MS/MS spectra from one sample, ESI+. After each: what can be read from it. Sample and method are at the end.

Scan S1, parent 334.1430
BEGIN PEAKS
m=93.0674;h=3,
m=107.0474;h=4,
m=121.0993;h=3,
m=123.0810;h=20 <C8H11O+>,
m=131.0840;h=3,
m=135.0228;h=3,
m=141.0678;h=3,
m=149.0606;h=3,
m=151.0749;h=100 <C9H11O2+>,
m=152.0761;h=5,
m=161.1264;h=3,
m=168.8716;h=3,
m=177.0889;h=4 <C9H14NaO2+>,
m=177.1276;h=3,
m=190.9599;h=4,
m=191.1048;h=10 <C10H16NaO2+>,
m=198.0981;h=3,
m=206.1224;h=4,
m=218.1870;h=3,
m=223.0550;h=6,
m=223.0872;h=3,
m=224.0697;h=5,
m=225.0436;h=22,
m=226.0458;h=12,
m=227.0265;h=6,
m=244.1419;h=3,
m=283.0210;h=3,
m=299.0604;h=9
END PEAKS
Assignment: Tentative composition C19H21NNaO3+. Another ion of the same compound would help confirm this. RT 372 s.

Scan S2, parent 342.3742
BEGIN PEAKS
m=91.0565;h=2,
m=97.0978;h=1,
m=105.0348;h=1,
m=109.0717;h=1,
m=121.0856;h=1,
m=135.0450;h=1,
m=139.0835;h=1,
m=161.1351;h=1,
m=175.1575;h=1,
m=176.1126;h=1,
m=184.2080;h=7,
m=186.2223;h=17 <C12H28N+>,
m=187.0705;h=1,
m=187.2206;h=1,
m=191.0017;h=1,
m=197.9780;h=1,
m=200.2030;h=2,
m=202.2165;h=9 <C12H28NO+>,
m=203.2240;h=1,
m=223.0935;h=1,
m=227.0638;h=1,
m=231.1095;h=1,
m=233.0708;h=1,
m=240.2341;h=1,
m=282.8383;h=1,
m=295.2029;h=1,
m=335.2111;h=1,
m=342.3737;h=100 <C22H48NO+ (precursor)>
END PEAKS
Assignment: Ion C22H48NO+, likely [M]+ of C22H48NO; structure open. A better scan would help confirm this. RT 356 s.
Structure candidates for C22H48NO [M]+, most likely first: CCCCCCCCCC[N+](C)(C)CCCCCCCCCCO (in silico), p=0.16; decyl-(2-hydroxydecyl)-dimethylazanium, CCCCCCCCCC[N+](C)(C)CC(O)CCCCCCCC, p=0.05; not listed, p=0.79

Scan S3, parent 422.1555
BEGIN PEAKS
m=201.0833;h=5 <C12H10FN2+>,
m=242.1100;h=7 <C14H13FN3+>,
m=255.1157;h=3,
m=256.1240;h=9 <C15H15FN3+>,
m=257.1311;h=4,
m=270.1408;h=100 <C16H17FN3+>,
m=271.1437;h=17,
m=282.1390;h=3,
m=284.1572;h=26 <C17H19FN3+>,
m=285.1586;h=4,
m=328.1491;h=4,
m=342.1615;h=8 <C19H21FN3O2+>,
m=343.1667;h=3,
m=344.1790;h=14 <C19H23FN3O2+>,
m=422.1557;h=33 <C20H25FN3O4S+ (precursor)>
END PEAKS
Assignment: Tentatively CC(C)c1nc(N(C)S(C)(=O)=O)nc(-c2ccc(F)cc2)c1C=CC1OCCO1 or a related isomer (C20H24FN3O4S, [M+H]+). RT 357 s.

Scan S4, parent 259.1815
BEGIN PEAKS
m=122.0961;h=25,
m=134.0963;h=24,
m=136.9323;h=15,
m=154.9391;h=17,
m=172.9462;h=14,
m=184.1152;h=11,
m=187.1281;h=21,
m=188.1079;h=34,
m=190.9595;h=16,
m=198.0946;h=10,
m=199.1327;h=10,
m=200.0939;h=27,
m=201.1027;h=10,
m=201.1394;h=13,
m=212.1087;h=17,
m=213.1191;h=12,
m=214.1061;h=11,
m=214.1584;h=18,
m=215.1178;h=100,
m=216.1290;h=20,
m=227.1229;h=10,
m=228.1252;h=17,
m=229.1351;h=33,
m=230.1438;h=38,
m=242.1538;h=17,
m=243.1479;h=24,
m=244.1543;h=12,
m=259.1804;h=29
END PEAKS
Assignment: Losses from the precursor: NH3 to 242.1538. Low-mass fragments fit 134.0963 C9H12N+, 122.0961 C8H12N+. No confident formula. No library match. RT 378 s.

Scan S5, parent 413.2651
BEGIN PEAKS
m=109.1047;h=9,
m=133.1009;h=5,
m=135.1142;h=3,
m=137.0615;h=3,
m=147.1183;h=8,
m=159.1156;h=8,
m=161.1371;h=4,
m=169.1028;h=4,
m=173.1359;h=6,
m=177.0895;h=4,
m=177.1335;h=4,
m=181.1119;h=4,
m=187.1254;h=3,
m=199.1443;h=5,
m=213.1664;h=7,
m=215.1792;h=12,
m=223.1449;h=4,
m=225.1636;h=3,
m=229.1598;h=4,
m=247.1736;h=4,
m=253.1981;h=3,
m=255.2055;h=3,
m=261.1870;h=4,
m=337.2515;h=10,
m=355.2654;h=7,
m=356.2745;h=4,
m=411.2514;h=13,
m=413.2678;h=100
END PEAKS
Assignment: Composition C24H38NaO4+; not identified further. A better scan would help confirm this. RT 369 s.

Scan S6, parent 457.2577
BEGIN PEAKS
m=95.0862;h=3,
m=98.9849;h=12 <H4O4P+>,
m=109.1018;h=4 <C8H13+>,
m=119.0855;h=3,
m=121.1012;h=3,
m=133.1034;h=3,
m=145.0996;h=2,
m=155.0121;h=11,
m=165.0927;h=5,
m=173.0197;h=4,
m=175.1493;h=2,
m=177.1651;h=3,
m=187.1484;h=4 <C14H19+>,
m=189.1661;h=3,
m=201.1636;h=3,
m=211.2070;h=6 <C14H27O+>,
m=229.2159;h=3,
m=247.0614;h=2,
m=247.2250;h=4,
m=285.2429;h=100 <C17H33O3+>,
m=286.2454;h=14,
m=455.3140;h=9
END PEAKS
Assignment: Tentatively the lipid LPG 14:0 (C20H41O9P, [M+H]+). RT 349 s.

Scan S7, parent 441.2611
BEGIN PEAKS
m=95.0869;h=2,
m=98.9849;h=25 <H4O4P+>,
m=109.1026;h=2,
m=123.1165;h=2,
m=137.1345;h=2,
m=155.0108;h=47 <C3H8O5P+>,
m=156.0156;h=3,
m=173.0219;h=3,
m=216.0621;h=2,
m=268.2640;h=16,
m=269.2676;h=6,
m=299.2581;h=100 <C18H35O3+>,
m=300.2598;h=22,
m=301.2631;h=3
END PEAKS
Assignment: Tentative composition C20H42O8P+. A better scan would help confirm this. RT 371 s.
Structure candidates for C20H41O8P [M+H]+, most likely first: CCCCCCCCCCCCCC(=O)OCC(O)COP(=O)(O)OCC(C)O, p=0.14; CCCCCCCCCCCCCCCC(=O)OC(COCO)COP(=O)(O)O, p=0.08; [(2R)-2-hydroperoxy-3-phosphonooxypropyl] heptadecanoate, CCCCCCCCCCCCCCCCC(=O)OCC(COP(=O)(O)O)OO, p=0.08; not listed, p=0.70

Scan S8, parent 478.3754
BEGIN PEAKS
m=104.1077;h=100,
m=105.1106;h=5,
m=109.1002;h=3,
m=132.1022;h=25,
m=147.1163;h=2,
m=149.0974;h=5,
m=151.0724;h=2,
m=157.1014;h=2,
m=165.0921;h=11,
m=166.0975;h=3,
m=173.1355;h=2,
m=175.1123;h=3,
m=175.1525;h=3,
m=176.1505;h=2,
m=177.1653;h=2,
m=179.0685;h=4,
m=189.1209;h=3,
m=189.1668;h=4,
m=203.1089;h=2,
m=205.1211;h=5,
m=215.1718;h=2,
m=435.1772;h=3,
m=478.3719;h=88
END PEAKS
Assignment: Low-mass fragments fit 165.0921 C10H13O2+, 104.1077 C5H14NO+. No confident formula. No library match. RT 374 s.

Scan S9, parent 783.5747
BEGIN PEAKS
m=195.1366;h=2,
m=213.1639;h=3,
m=221.1549;h=3,
m=229.1586;h=2,
m=247.1696;h=3,
m=261.1856;h=3,
m=285.2219;h=2,
m=313.2182;h=2,
m=319.2441;h=4,
m=337.2536;h=36 <C24H33O+>,
m=338.2566;h=9,
m=339.2695;h=5 <C24H35O+>,
m=355.2642;h=100 <C24H35O2+>,
m=356.2683;h=27,
m=357.2792;h=58 <C24H37O2+>,
m=358.2832;h=13,
m=373.2749;h=45 <C24H37O3+>,
m=374.2780;h=12,
m=375.2845;h=2
END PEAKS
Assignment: Tentatively CC(CCC(=O)O)C1CCC2C3C(O)CC4CC(OC(=O)CCC(C)C5CCC6C7C(O)CC8CC(O)CCC8(C)C7CC(O)C56C)CCC4(C)C3CCC12C or a related isomer (C48H78O8, [M+H]+). RT 367 s.
Structure candidates for C48H78O8 [M+H]+, most likely first: CC(CCC(=O)O)C1CCC2C3C(O)CC4CC(OC(=O)CCC(C)C5CCC6C7C(O)CC8CC(O)CCC8(C)C7CC(O)C56C)CCC4(C)C3CCC12C, p=0.33; CC(CCC(=O)OC1CCC2(C)C(C1)CC(O)C1C2CC(O)C2(C)C(C(C)CCC(=O)O)CCC12)C1CCC2C3CCC4CC(O)CCC4(C)C3CC(O)C12C, p=0.10; CC(CCC(=O)OC1CCC2(C)C(C1)CC(O)C1C2CC(O)C2(C)C(C(C)CCC(=O)O)CCC12)C1CCC2C3C(O)CC4CC(O)CCC4(C)C3CCC12C, p=0.07; not listed, p=0.50

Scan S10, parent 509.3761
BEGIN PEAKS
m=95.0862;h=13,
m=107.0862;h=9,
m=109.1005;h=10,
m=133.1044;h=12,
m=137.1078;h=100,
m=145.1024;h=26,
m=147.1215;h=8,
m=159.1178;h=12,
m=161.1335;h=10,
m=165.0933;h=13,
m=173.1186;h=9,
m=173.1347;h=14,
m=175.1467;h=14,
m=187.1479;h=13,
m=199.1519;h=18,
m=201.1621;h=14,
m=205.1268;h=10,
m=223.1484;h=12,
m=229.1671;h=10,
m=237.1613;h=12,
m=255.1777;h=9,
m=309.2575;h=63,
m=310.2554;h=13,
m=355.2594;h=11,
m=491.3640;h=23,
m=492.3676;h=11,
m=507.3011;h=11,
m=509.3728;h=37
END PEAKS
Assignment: Losses from the precursor: H2O to 491.3640. Low-mass fragments fit 161.1335 C12H17+, 159.1178 C12H15+, 137.1078 C8H13N2+, 109.1005 C8H13+, 107.0862 C8H11+, 95.0862 C7H11+. No confident formula. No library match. RT 336 s.

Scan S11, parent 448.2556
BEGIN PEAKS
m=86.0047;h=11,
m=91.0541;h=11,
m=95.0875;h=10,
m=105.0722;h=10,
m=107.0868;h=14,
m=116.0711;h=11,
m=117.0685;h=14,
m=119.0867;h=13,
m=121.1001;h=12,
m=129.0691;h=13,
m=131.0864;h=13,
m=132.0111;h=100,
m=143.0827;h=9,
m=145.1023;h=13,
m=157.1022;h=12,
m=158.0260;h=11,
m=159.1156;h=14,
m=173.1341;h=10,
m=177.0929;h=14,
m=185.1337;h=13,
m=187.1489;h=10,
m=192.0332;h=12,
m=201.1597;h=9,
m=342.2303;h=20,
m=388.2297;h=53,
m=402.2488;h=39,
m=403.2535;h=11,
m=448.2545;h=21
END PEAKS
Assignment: Losses from the precursor: CH2O2 to 402.2488. Low-mass fragments fit 157.1022 C12H13+, 145.1023 C11H13+, 131.0864 C10H11+, 116.0711 C5H10NO2+, 91.0541 C7H7+. No confident formula. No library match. RT 355 s.

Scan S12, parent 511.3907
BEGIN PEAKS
m=120.0799;h=4,
m=135.1167;h=6 <C10H15+>,
m=137.1073;h=100 <C8H13N2+>,
m=138.1103;h=10,
m=145.0994;h=4,
m=159.1183;h=4,
m=185.1313;h=4,
m=201.1614;h=6,
m=211.1471;h=8,
m=219.1487;h=4 <C13H19N2O+>,
m=225.1610;h=6 <C12H21N2O2+>,
m=227.1789;h=6 <C17H23+>,
m=229.1570;h=9,
m=229.1950;h=5 <C17H25+>,
m=231.1700;h=5 <C11H23N2O3+>,
m=241.1964;h=5 <C18H25+>,
m=243.1753;h=4 <C17H23O+>,
m=297.2200;h=5 <C21H29O+>,
m=321.2591;h=18 <C24H33+>,
m=339.2648;h=28 <C19H35N2O3+>,
m=340.2682;h=7,
m=457.3559;h=12,
m=475.3685;h=43 <C32H47N2O+>,
m=476.3704;h=12,
m=477.3705;h=4,
m=493.3799;h=15 <C32H49N2O2+>,
m=494.3825;h=7,
m=511.3857;h=5 <C32H51N2O3+ (precursor)>
END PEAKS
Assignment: Tentatively CC(CCC(=O)NCCNc1ccccc1)C1CCC2C3CCC4CC(O)CCC4(C)C3CC(O)C12C or a related isomer (C32H50N2O3, [M+H]+). Likely class: Steroids and steroid derivatives. RT 371 s.

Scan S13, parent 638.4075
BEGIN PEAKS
m=105.0735;h=5,
m=118.0761;h=4,
m=134.0598;h=100 <C8H8NO+>,
m=135.0589;h=9,
m=152.0715;h=60 <C8H10NO2+>,
m=169.1036;h=5,
m=185.1390;h=7,
m=187.1420;h=7,
m=188.1508;h=6,
m=189.1283;h=4 <C13H17O+>,
m=189.1654;h=6,
m=205.1521;h=8,
m=213.1233;h=6,
m=223.1704;h=5 <C14H23O2+>,
m=228.1759;h=5 <C16H22N+>,
m=229.1595;h=7 <C16H21O+>,
m=231.1354;h=11,
m=231.1808;h=6,
m=240.1005;h=4,
m=247.1437;h=5,
m=301.1362;h=5,
m=308.2289;h=4,
m=337.1031;h=6,
m=383.1676;h=4,
m=451.3197;h=8 <C30H43O3+>,
m=469.3249;h=13,
m=475.3134;h=4,
m=602.0239;h=5
END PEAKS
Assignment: Tentative composition C38H56NO7+. RT 385 s.
Structure candidates for C38H55NO7 [M+H]+, most likely first: CNc1ccccc1C(=O)OC1CC2(C)C(O)CC3(C)C(C(=O)CC4C5(C)CCC(O)C(C)(CO)C5CCC43C)C2CC1(C)C=O, p=0.20; CNc1ccccc1C(=O)OC1CC2(C)C(O)CC3(C)C4(C)CCC5C(C)(CO)C(O)CCC5(C)C4CC4OC43C2CC1(C)C=O, p=0.04; not listed, p=0.76

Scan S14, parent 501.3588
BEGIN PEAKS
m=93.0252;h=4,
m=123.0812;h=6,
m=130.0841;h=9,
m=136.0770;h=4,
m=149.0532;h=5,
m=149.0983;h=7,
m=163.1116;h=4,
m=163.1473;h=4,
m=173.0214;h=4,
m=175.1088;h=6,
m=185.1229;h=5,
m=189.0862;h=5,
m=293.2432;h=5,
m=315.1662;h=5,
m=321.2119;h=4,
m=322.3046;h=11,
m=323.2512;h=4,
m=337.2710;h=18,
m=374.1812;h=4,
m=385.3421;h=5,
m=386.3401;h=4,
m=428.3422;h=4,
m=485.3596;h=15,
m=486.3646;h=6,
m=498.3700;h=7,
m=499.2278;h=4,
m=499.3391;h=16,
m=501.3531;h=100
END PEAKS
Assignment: Low-mass fragments fit 123.0812 C8H11O+. No confident formula. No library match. RT 385 s.

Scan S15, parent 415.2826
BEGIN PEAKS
m=107.0864;h=7 <C8H11+>,
m=119.0873;h=7,
m=133.1029;h=5,
m=135.1169;h=8 <C10H15+>,
m=147.1179;h=10 <C11H15+>,
m=149.1301;h=6,
m=159.1167;h=8 <C12H15+>,
m=161.1331;h=12 <C12H17+>,
m=173.1356;h=5,
m=175.1494;h=7 <C13H19+>,
m=187.1478;h=6 <C14H19+>,
m=189.1683;h=5,
m=201.1661;h=4,
m=213.1660;h=4,
m=215.1800;h=10 <C16H23+>,
m=219.1800;h=4,
m=221.1536;h=10 <C14H21O2+>,
m=227.1819;h=4,
m=243.1754;h=5 <C17H23O+>,
m=243.2137;h=5,
m=247.1711;h=5 <C16H23O2+>,
m=255.2104;h=5 <C19H27+>,
m=261.1850;h=6 <C17H25O2+>,
m=355.2626;h=8,
m=357.2802;h=23 <C24H37O2+>,
m=358.2846;h=6,
m=413.2690;h=46,
m=415.2846;h=100 <C24H40NaO4+ (precursor)>
END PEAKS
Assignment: Composition C24H40NaO4+; not identified further. Likely class: Steroids and steroid derivatives. RT 366 s.

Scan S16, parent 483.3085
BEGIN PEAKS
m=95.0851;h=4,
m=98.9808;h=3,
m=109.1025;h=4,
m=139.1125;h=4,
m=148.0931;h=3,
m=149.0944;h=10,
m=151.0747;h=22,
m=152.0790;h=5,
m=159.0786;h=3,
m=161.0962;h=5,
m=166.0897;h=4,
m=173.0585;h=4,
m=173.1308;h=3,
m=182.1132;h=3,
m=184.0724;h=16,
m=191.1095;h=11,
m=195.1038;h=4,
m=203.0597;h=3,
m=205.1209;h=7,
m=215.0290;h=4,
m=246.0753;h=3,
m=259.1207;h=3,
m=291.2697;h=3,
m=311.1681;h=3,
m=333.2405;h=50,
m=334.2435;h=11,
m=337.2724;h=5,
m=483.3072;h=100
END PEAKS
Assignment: Low-mass fragments fit 139.1125 C9H15O+, 95.0851 C7H11+. No confident formula. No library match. RT 387 s.

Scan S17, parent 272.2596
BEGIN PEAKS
m=93.0696;h=7 <C7H9+>,
m=111.0420;h=6,
m=117.0677;h=5,
m=131.0772;h=5,
m=141.0655;h=5,
m=143.0419;h=5,
m=152.0590;h=5,
m=166.0702;h=7,
m=198.0069;h=5,
m=220.0542;h=6,
m=226.2197;h=11,
m=226.2539;h=100 <C15H32N+>,
m=227.2571;h=12,
m=255.0883;h=6,
m=256.2554;h=7
END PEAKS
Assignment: Ion C16H34NO2+, likely [M+H]+ of C16H33NO2; structure open. Likely class: Carboxylic acids and derivatives. RT 350 s.
Structure candidates for C16H33NO2 [M+H]+, most likely first: 2-(decylamino)-3-methylpentanoic acid, CCCCCCCCCCNC(C(=O)O)C(C)CC, p=0.10; not listed, p=0.90

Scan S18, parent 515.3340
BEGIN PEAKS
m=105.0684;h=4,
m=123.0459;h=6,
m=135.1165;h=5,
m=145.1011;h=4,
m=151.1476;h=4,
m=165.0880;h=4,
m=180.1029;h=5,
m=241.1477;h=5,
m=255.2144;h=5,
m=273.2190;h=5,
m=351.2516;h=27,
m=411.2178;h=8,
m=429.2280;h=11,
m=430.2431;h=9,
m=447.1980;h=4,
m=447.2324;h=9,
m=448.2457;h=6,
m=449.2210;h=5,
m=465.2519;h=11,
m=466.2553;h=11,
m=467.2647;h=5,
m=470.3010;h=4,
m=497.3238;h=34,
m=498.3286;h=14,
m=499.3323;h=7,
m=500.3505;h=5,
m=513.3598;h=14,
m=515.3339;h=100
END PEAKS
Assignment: Tentative composition C29H48NaO6+. A better scan would help confirm this. RT 340 s.

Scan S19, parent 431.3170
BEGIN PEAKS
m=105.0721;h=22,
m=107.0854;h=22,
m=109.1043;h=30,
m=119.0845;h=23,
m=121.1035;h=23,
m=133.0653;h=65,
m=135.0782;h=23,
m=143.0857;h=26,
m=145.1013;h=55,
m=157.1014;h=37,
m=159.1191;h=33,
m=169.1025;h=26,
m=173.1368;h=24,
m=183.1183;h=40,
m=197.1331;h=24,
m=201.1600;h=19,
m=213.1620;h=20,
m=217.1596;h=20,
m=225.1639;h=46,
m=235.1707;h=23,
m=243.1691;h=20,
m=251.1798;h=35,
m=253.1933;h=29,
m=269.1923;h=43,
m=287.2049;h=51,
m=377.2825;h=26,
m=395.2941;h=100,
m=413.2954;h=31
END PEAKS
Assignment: Composition C27H43O4+; not identified further. A better scan would help confirm this. RT 337 s.

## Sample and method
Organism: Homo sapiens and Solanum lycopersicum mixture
MS platform: maXis
Extract: 70/30 methanol/water, SPE Oasis HLB
Serum percent: 0
Material: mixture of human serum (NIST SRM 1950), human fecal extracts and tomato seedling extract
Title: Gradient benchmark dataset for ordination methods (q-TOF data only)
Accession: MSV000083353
